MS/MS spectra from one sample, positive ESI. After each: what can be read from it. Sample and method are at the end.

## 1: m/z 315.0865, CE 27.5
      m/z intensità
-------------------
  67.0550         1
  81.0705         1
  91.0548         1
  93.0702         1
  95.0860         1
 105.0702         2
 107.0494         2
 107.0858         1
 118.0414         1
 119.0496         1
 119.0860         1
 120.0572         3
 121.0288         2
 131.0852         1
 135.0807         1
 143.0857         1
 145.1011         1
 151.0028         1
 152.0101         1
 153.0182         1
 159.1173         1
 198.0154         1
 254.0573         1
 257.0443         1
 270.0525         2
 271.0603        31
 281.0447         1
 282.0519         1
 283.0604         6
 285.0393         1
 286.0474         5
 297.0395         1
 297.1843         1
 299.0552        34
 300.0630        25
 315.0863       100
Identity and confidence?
Likely 4'-methylchrysoeriol, COc1ccc(-c2cc(=O)c3c(O)cc(O)cc3o2)cc1OC or a close isomer (C17H14O6, [M+H]+).
Fragment ions: 315.0863 = C17H15O6+ (precursor); 300.0630 = C16H12O6+•; 299.0552 = C16H11O6+ loss of CH4; 286.0474 = C15H10O6+•; 285.0393 = C15H9O6+ loss of C2H6; 283.0604 = C16H11O5+ loss of CH4O; 271.0603 = C15H11O5+ loss of C2H4O; 153.0182 = C7H5O4+; 121.0288 = C7H5O2+; 119.0496 = C8H7O+; 107.0494 = C7H7O+; 105.0702 = C8H9+; 93.0702 = C7H9+
Possible structures for C17H14O6 [M+H]+ (probability): 4'-methylchrysoeriol, COc1ccc(-c2cc(=O)c3c(O)cc(O)cc3o2)cc1OC (0.41); none of these (0.59)

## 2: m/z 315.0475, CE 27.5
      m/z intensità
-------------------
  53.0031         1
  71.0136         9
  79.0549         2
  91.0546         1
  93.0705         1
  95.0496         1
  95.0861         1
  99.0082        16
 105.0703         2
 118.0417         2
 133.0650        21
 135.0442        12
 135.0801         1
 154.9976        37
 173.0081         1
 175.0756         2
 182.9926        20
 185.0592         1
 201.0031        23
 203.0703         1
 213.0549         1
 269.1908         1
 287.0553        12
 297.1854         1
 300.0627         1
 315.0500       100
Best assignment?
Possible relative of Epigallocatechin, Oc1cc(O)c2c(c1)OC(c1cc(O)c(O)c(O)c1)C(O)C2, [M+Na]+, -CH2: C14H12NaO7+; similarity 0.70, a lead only. Tentative formulas, best first: C9H16O10P+ 0.64; C14H12NaO7+ 0.34. If right, neutral C9H15O10P, [M+H]+. If C9H16O10P+: peaks explained: 201.0031 C7H5O7+, 135.0442 C8H7O2+, 133.0650 C9H9O+, 105.0703 C8H9+, 99.0082 C4H3O3+, 79.0549 C6H7+, 71.0136 C3H3O2+.

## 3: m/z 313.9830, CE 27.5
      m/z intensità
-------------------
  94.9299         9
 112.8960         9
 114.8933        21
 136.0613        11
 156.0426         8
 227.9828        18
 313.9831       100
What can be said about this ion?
Likely inorganic or metal-containing ion.

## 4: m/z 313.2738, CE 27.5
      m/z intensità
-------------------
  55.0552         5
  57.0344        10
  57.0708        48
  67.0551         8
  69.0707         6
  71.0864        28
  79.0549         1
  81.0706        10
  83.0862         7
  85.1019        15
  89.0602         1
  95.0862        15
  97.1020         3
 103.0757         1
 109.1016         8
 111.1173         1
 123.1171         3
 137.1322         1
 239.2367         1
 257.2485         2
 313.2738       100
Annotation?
Probably MG 16:0, C19H38O4, as [M+H-H2O]+.
Fragment ions: 313.2738 = C19H37O3+ (precursor); 257.2485 = C16H33O2+ loss of C3H4O; 123.1171 = C9H15+; 109.1016 = C8H13+; 97.1020 = C7H13+; 95.0862 = C7H11+; 85.1019 = C6H13+; 83.0862 = C6H11+; 81.0706 = C6H9+; 71.0864 = C5H11+; 69.0707 = C5H9+; 67.0551 = C5H7+; 57.0708 = C4H9+; 57.0344 = C3H5O+; 55.0552 = C4H7+

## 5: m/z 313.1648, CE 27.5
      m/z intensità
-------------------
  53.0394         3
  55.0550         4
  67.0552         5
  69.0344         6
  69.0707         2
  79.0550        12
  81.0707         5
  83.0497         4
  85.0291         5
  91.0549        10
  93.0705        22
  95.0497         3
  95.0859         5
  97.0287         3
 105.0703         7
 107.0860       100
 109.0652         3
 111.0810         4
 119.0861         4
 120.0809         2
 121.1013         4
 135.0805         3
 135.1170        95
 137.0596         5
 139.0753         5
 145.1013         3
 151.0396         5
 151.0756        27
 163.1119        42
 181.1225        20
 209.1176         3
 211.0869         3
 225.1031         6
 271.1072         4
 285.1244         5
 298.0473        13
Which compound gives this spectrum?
Ion C16H25O6+, likely [M+H]+ of C16H24O6; structure open.
Fragment ions: 181.1225 = C11H17O2+; 163.1119 = C11H15O+; 151.0756 = C9H11O2+; 151.0396 = C8H7O3+; 139.0753 = C8H11O2+; 137.0596 = C8H9O2+; 135.1170 = C10H15+; 119.0861 = C9H11+; 111.0810 = C7H11O+; 107.0860 = C8H11+; 105.0703 = C8H9+; 95.0859 = C7H11+; 93.0705 = C7H9+; 91.0549 = C7H7+; 85.0291 = C4H5O2+; 81.0707 = C6H9+; 79.0550 = C6H7+; 69.0344 = C4H5O+; 67.0552 = C5H7+; 55.0550 = C4H7+

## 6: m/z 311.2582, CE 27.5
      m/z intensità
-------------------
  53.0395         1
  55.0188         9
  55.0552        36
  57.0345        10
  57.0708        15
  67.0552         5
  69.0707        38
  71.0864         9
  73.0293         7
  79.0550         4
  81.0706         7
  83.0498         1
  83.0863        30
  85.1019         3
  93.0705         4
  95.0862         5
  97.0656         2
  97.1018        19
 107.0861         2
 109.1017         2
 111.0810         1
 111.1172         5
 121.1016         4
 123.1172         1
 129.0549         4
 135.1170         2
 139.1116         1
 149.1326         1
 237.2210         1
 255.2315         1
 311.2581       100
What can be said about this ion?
Tentatively the lipid MG 16:1 (C19H36O4, [M+H-H2O]+).
Fragment ions: 311.2581 = C19H35O3+ (precursor); 135.1170 = C10H15+; 129.0549 = C6H9O3+; 121.1016 = C9H13+; 111.1172 = C8H15+; 109.1017 = C8H13+; 107.0861 = C8H11+; 97.1018 = C7H13+; 97.0656 = C6H9O+; 95.0862 = C7H11+; 93.0705 = C7H9+; 85.1019 = C6H13+; 83.0863 = C6H11+; 81.0706 = C6H9+; 79.0550 = C6H7+; 73.0293 = C3H5O2+; 71.0864 = C5H11+; 69.0707 = C5H9+; 67.0552 = C5H7+; 57.0708 = C4H9+; 57.0345 = C3H5O+; 55.0552 = C4H7+; 55.0188 = C3H3O+

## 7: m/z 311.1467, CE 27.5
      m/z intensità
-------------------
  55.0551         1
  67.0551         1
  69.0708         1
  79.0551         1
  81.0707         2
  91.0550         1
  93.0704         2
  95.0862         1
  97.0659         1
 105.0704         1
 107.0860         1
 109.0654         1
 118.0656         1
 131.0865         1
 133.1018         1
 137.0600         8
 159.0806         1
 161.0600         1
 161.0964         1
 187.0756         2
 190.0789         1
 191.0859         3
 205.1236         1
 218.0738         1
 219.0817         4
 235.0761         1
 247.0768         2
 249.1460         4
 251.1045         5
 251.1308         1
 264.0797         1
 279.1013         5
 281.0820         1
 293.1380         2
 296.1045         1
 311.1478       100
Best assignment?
Ion C14H24NaO6+, likely [M+Na]+ of C14H24O6; structure open.
Fragment ions: 311.1478 = C14H24NaO6+ (precursor); 249.1460 = C13H22NaO3+ loss of CH2O3; 205.1236 = C13H17O2+; 187.0756 = C12H11O2+; 161.0964 = C11H13O+; 161.0600 = C10H9O2+; 159.0806 = C11H11O+; 137.0600 = C8H9O2+; 133.1018 = C10H13+; 131.0865 = C10H11+; 109.0654 = C7H9O+; 107.0860 = C8H11+; 105.0704 = C8H9+; 97.0659 = C6H9O+; 95.0862 = C7H11+; 93.0704 = C7H9+; 91.0550 = C7H7+; 81.0707 = C6H9+; 79.0551 = C6H7+; 69.0708 = C5H9+; 67.0551 = C5H7+; 55.0551 = C4H7+

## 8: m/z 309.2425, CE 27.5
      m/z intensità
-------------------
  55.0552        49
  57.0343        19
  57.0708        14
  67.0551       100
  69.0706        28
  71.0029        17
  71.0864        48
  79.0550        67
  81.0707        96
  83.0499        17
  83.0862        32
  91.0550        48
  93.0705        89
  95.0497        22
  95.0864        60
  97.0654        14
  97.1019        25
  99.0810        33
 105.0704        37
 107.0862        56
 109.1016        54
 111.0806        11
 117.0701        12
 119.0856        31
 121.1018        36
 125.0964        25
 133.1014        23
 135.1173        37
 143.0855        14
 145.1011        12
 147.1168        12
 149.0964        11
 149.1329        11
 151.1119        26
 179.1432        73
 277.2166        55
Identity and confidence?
Tentatively the lipid FA 18:3;O methyl ester (C19H32O3, [M+H]+).
Fragment ions: 277.2166 = C18H29O2+ loss of CH4O; 179.1432 = C12H19O+; 151.1119 = C10H15O+; 149.1329 = C11H17+; 149.0964 = C10H13O+; 147.1168 = C11H15+; 145.1011 = C11H13+; 143.0855 = C11H11+; 135.1173 = C10H15+; 133.1014 = C10H13+; 125.0964 = C8H13O+; 121.1018 = C9H13+; 119.0856 = C9H11+; 117.0701 = C9H9+; 111.0806 = C7H11O+; 109.1016 = C8H13+; 107.0862 = C8H11+; 105.0704 = C8H9+; 99.0810 = C6H11O+; 97.1019 = C7H13+; 97.0654 = C6H9O+; 95.0864 = C7H11+; 95.0497 = C6H7O+; 93.0705 = C7H9+; 91.0550 = C7H7+; 83.0862 = C6H11+; 83.0499 = C5H7O+; 81.0707 = C6H9+; 79.0550 = C6H7+; 71.0864 = C5H11+; 69.0706 = C5H9+; 67.0551 = C5H7+; 57.0708 = C4H9+; 57.0343 = C3H5O+; 55.0552 = C4H7+

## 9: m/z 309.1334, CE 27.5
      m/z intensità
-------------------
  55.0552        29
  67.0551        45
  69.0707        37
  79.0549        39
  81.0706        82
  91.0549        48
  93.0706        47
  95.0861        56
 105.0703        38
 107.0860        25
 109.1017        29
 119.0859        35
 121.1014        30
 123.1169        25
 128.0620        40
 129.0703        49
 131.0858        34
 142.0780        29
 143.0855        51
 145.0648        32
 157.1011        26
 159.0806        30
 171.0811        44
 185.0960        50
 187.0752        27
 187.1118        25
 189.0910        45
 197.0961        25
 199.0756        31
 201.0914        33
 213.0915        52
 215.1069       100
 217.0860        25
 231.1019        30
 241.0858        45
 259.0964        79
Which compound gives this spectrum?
Ion C16H21O6+, likely [M+H]+ of C16H20O6; structure open.
Fragment ions: 259.0964 = C15H15O4+ loss of CH6O2; 241.0858 = C15H13O3+ loss of CH8O3; 231.1019 = C14H15O3+ loss of C2H6O3; 217.0860 = C13H13O3+ loss of C3H8O3; 215.1069 = C14H15O2+ loss of C2H6O4; 213.0915 = C14H13O2+ loss of C2H8O4; 201.0914 = C13H13O2+; 199.0756 = C13H11O2+; 197.0961 = C14H13O+; 189.0910 = C12H13O2+; 187.1118 = C13H15O+; 187.0752 = C12H11O2+; 185.0960 = C13H13O+; 171.0811 = C12H11O+; 159.0806 = C11H11O+; 157.1011 = C12H13+; 145.0648 = C10H9O+; 143.0855 = C11H11+; 142.0780 = C11H10+•; 131.0858 = C10H11+; 129.0703 = C10H9+; 128.0620 = C10H8+•; 123.1169 = C9H15+; 121.1014 = C9H13+; 119.0859 = C9H11+; 109.1017 = C8H13+; 107.0860 = C8H11+; 105.0703 = C8H9+; 95.0861 = C7H11+; 93.0706 = C7H9+; 91.0549 = C7H7+; 81.0706 = C6H9+; 79.0549 = C6H7+; 69.0707 = C5H9+; 67.0551 = C5H7+; 55.0552 = C4H7+

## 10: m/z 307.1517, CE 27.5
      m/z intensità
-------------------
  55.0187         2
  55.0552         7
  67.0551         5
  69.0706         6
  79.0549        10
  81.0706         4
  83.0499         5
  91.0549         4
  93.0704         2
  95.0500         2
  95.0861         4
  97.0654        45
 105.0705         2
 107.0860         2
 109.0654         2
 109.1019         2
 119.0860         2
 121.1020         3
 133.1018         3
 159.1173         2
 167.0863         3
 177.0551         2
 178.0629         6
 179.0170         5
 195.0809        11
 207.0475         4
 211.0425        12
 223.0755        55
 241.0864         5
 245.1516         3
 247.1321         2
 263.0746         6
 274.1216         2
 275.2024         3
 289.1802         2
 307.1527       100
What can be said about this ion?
Best ion formula, uncertain: C15H24NaO5+.

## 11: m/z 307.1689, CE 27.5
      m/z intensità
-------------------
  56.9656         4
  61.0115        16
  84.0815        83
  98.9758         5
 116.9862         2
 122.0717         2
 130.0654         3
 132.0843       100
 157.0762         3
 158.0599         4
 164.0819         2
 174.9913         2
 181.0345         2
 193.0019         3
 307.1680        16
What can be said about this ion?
Tentative formulas, best first: C13H27N2O4S+ 0.84. If right, neutral C13H26N2O4S, [M+H]+. If C13H27N2O4S+: fragments: 158.0599 C10H8NO+, 132.0843 C6H14NS+, 98.9758 H3O4S+, 84.0815 C5H10N+, 61.0115 C2H5S+.

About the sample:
Study organism: Helianthus annuus
MS platform: Q Exactive
Project: Reference metabolome of Helianthus annuus, several tissues, redundant spectra removed
